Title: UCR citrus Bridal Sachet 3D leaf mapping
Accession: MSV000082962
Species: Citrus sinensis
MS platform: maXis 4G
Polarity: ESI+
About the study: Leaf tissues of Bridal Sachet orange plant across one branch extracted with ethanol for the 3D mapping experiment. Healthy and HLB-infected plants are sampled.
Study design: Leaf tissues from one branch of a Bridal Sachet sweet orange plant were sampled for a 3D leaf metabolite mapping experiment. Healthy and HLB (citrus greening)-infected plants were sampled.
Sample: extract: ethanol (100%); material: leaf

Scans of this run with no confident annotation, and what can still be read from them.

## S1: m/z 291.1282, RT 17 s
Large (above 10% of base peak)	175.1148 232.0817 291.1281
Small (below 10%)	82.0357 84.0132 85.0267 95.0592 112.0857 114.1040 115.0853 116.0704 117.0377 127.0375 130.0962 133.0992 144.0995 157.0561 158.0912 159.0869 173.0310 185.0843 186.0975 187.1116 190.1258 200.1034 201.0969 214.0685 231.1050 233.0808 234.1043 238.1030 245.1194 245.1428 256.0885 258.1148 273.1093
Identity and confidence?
Ion formula probably C10H19N4O6+. Class: Carboxylic acids and derivatives. Confidence 0.68.
Peak formulas, by exact mass: 291.1281: precursor; 238.1030: C7H16N3O6+; 232.0817: C9H14NO6+; 201.0969: C7H13N4O3+; 159.0869: C5H11N4O2+; 158.0912: C6H12N3O2+; 130.0962: C5H12N3O+; 127.0375: C6H7O3+; 116.0704: C5H10NO2+; 115.0853: C5H11N2O+; 112.0857: C5H10N3+; 95.0592: C5H7N2+
Possible structures for C10H18N4O6 [M+H]+ (probability): 0.26 Argininosuccinic acid, N=C(NCCCC(N)C(=O)O)NC(CC(=O)O)C(=O)O; 0.09 N=C(N)NCCCC(NC(=O)CC(O)C(=O)O)C(=O)O; 0.07 NC(N)=NCCCC(NC(CC(=O)O)C(=O)O)C(=O)O; 0.06 N2-(3-Carboxy-2-hydroxy-1-oxopropyl)arginine, N=C(N)NCCCC(NC(=O)C(O)CC(=O)O)C(=O)O; 0.52 not listed

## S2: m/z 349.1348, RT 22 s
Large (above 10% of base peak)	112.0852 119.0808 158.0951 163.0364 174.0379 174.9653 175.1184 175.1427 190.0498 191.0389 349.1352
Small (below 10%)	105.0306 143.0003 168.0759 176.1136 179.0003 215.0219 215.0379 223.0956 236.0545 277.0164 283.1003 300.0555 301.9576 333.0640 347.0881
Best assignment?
By mass alone: 158.0951 C11H12N+, 119.0808 C4H11N2O2+.

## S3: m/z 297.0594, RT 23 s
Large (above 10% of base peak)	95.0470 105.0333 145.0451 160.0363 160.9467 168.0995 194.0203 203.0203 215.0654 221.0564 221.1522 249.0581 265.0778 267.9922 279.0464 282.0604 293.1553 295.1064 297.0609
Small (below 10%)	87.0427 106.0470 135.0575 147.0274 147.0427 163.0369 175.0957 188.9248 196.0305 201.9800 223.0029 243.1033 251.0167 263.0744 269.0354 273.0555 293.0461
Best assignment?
Ion formula probably C13H13O8+.
